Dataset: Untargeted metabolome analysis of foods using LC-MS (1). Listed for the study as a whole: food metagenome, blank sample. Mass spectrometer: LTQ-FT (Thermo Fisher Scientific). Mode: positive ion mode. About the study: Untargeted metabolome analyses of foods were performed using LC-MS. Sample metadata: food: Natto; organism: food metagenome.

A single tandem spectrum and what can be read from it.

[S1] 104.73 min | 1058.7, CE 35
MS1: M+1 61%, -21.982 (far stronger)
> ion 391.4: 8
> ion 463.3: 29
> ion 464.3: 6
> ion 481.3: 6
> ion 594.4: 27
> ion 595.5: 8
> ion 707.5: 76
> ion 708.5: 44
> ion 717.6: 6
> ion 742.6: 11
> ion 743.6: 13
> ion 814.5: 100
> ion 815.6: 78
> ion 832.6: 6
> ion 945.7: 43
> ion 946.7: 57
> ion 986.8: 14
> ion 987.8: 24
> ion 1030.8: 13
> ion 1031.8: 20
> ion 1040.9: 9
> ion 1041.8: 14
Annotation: Tentative composition C53H93N7NaO13+.
Structure candidates for C53H93N7O13 [M+Na]+, most likely first: Surfactin C, CC(C)CCCCCCCCCC1CC(O)=NC(CCC(=O)O)C(O)=NC(CC(C)C)C(O)=NC(CC(C)C)C(O)=NC(C(C)C)C(O)=NC(CC(=O)O)C(O)=NC(CC(C)C)C(O)=NC(CC(C)C)C(=O)O1, p=0.24; something else, p=0.76
